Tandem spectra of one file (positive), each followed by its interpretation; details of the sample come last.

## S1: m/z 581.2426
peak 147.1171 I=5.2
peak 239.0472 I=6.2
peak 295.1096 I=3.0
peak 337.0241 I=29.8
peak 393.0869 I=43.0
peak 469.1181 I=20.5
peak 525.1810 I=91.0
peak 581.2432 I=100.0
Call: Precursor loses C4H8 to 525.1810. Low-mass fragments fit 147.1171 C11H15+. Formula candidates: C29H43O8P2+ 0.27. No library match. tR 8.1 min.

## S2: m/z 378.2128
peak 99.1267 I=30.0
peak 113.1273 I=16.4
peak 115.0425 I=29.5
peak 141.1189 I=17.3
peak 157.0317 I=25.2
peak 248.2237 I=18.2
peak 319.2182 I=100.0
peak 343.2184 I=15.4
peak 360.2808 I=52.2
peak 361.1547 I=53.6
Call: Best ion formula, uncertain: C17H32NO8+. A better scan would help confirm this. Some main peaks are unassigned, so the spectrum may be mixed. tR 8.2 min.

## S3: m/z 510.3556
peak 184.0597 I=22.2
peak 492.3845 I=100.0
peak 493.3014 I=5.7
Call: Best ion formula, uncertain: C25H53NO7P+. A better scan would help confirm this. Some main peaks are unassigned, so the spectrum may be mixed. tR 8.3 min.

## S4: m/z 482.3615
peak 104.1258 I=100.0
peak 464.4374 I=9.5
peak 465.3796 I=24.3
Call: Composition C24H53NO6P+; not identified further. A better scan would help confirm this. tR 8.3 min.

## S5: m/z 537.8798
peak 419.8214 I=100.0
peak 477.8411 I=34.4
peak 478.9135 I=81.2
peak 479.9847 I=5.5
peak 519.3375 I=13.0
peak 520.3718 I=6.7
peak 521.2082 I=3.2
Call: Reads as inorganic or metal-containing ion. (p = 0.65). tR 8.4 min.

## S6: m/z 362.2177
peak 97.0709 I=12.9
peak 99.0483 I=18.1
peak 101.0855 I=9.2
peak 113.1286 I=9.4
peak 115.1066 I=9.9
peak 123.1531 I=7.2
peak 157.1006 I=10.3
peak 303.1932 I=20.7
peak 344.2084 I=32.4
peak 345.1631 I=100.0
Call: Composition C17H32NO7+; not identified further. A better scan would help confirm this. tR 8.5 min.

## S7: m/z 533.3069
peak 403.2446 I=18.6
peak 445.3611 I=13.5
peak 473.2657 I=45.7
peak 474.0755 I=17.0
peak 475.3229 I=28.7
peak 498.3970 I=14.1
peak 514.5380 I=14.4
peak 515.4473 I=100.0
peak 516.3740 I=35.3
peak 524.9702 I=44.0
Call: Best ion formula, uncertain: C25H45N2O10+. Another ion of the same compound would help confirm this. tR 8.5 min.

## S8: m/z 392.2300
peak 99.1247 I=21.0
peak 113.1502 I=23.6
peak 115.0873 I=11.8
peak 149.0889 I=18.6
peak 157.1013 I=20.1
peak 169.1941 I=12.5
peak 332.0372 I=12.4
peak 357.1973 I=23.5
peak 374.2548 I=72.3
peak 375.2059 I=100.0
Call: Low-mass fragments fit 157.1013 C12H13+, 115.0873 C5H11N2O+. No formula scored well. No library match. tR 8.6 min.

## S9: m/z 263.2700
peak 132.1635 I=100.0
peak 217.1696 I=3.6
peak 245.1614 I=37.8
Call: Best ion formula, uncertain: C14H35N2O2+. A better scan would help confirm this. Some main peaks are unassigned, so the spectrum may be mixed. tR 8.7 min.

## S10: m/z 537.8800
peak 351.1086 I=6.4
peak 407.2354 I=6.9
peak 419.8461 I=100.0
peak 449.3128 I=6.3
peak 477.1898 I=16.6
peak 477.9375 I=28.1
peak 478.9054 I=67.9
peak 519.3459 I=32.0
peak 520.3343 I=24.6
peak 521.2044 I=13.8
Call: Reads as inorganic or metal-containing ion. A better scan would help confirm this. (p = 0.78). tR 8.8 min.

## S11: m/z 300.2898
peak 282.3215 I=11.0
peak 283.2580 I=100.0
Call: Composition C18H38NO2+; not identified further. Some main peaks are unassigned, so the spectrum may be mixed. tR 8.9 min.

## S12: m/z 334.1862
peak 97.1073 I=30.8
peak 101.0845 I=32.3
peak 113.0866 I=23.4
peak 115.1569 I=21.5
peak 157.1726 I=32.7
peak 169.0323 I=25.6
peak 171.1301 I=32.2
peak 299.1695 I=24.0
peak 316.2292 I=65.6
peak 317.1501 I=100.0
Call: No formula scored well. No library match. tR 8.9 min.

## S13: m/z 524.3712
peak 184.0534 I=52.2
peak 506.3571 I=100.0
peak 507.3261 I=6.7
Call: Best ion formula, uncertain: C26H55NO7P+. tR 9.0 min.

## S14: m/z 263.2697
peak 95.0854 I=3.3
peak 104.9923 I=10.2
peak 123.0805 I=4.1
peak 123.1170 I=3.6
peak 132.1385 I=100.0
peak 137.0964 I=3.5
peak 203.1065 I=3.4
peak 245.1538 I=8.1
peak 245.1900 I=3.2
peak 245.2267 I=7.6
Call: Best ion formula, uncertain: C14H35N2O2+. (p = 0.74). tR 9.1 min.
Fragment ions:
- m/z 132.1385 C7H18NO+

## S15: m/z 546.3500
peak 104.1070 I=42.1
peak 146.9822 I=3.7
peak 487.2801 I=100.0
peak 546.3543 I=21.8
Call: Probably LPC 18:0, C26H54NO7P, as [M+Na]+. (p = 0.70). tR 9.1 min.
Fragment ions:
- m/z 104.1070 C5H14NO+
- m/z 487.2801 C23H45NaO7P+
- m/z 546.3543 precursor

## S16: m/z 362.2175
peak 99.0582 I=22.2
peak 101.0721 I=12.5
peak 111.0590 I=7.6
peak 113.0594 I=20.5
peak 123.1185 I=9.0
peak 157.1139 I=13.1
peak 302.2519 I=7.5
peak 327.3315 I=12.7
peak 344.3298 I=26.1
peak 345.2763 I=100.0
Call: Composition C17H32NO7+; not identified further. A better scan would help confirm this. tR 9.2 min.

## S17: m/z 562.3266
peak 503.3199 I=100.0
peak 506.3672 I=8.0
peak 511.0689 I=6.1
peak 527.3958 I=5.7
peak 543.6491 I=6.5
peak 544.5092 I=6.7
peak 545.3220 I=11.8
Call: Composition C26H54KNO7P+; not identified further. A better scan would help confirm this. tR 9.3 min.

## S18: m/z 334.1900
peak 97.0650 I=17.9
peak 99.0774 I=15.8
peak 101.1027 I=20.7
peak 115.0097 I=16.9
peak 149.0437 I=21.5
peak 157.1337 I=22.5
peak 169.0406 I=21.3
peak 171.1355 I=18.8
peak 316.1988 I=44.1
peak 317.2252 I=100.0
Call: Low-mass fragments fit 157.1337 C8H17N2O+, 97.0650 C6H9O+. No formula scored well. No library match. tR 9.3 min.

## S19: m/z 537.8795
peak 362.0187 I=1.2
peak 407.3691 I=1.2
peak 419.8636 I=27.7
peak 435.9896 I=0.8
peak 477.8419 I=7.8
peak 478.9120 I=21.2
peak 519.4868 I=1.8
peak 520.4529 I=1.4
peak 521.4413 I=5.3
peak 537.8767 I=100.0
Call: Reads as inorganic or metal-containing ion. (p = 0.65). tR 9.4 min.

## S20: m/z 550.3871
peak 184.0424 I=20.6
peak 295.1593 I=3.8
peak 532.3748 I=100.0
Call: Best ion formula, uncertain: C28H57NO7P+. A better scan would help confirm this. (p = 0.71). tR 9.4 min.
Fragment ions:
- m/z 532.3748 C28H55NO6P+

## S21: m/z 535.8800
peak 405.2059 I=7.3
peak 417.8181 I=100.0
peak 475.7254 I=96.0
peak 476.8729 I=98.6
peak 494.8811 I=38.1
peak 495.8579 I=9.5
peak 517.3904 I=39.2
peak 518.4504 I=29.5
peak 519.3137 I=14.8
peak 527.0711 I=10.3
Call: Reads as inorganic or metal-containing ion. A better scan would help confirm this. (p = 0.78). tR 9.4 min.

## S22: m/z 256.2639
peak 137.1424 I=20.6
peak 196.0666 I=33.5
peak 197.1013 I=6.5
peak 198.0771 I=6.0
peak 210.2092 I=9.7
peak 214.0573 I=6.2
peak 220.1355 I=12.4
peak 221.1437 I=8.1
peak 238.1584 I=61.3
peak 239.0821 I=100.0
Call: Best ion formula, uncertain: C16H34NO+. A better scan would help confirm this. tR 9.5 min.

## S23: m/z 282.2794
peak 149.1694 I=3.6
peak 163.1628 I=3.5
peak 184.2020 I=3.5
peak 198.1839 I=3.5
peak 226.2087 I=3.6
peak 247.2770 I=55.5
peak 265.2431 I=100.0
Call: Composition C18H36NO+; not identified further. A better scan would help confirm this. Some main peaks are unassigned, so the spectrum may be mixed. tR 9.6 min.

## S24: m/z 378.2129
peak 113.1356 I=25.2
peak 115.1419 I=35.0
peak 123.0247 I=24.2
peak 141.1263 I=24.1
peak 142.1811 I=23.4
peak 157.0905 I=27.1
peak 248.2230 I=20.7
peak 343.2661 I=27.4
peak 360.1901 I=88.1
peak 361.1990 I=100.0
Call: Best ion formula, uncertain: C17H32NO8+. A better scan would help confirm this. tR 9.7 min.

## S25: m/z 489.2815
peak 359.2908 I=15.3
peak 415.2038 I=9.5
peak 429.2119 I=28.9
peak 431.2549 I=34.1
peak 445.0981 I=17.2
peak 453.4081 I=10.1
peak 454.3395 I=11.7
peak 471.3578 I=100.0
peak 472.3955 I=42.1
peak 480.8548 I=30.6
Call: Best ion formula, uncertain: C26H42NaO7+. A better scan would help confirm this. tR 9.8 min.

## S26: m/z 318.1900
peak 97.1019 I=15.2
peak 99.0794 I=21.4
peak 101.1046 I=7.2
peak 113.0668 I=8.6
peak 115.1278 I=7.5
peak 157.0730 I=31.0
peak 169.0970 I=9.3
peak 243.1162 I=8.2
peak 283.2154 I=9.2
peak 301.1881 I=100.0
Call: Composition C15H28NO6+; not identified further. A better scan would help confirm this. (p = 0.97). tR 9.8 min.
Fragment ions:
- m/z 97.1019 C7H13+

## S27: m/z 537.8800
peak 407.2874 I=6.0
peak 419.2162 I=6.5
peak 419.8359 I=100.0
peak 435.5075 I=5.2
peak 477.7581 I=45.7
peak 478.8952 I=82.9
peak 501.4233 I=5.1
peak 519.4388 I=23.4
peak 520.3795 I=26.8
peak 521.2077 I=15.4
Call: Reads as inorganic or metal-containing ion. A better scan would help confirm this. (p = 0.78). tR 9.9 min.

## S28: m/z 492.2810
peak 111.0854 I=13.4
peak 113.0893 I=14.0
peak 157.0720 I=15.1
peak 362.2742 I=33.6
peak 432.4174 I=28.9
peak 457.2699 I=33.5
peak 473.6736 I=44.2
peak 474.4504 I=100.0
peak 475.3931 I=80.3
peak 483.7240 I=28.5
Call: Best ion formula, uncertain: C23H42NO10+. A better scan would help confirm this. tR 9.9 min.

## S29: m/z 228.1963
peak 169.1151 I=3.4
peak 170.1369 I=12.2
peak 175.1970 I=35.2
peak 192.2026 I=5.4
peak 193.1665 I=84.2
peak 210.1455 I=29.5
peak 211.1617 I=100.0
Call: Best ion formula, uncertain: C13H26NO2+. A better scan would help confirm this. Some main peaks are unassigned, so the spectrum may be mixed. tR 10.0 min.

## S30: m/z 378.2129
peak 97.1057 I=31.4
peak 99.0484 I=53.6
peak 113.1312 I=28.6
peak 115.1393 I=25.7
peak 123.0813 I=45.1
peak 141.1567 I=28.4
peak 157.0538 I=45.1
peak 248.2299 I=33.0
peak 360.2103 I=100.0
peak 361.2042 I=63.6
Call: Best ion formula, uncertain: C17H32NO8+. A better scan would help confirm this. tR 10.0 min.

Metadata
Source: Homo sapiens
MS platform: LTQ Velos ETD
Study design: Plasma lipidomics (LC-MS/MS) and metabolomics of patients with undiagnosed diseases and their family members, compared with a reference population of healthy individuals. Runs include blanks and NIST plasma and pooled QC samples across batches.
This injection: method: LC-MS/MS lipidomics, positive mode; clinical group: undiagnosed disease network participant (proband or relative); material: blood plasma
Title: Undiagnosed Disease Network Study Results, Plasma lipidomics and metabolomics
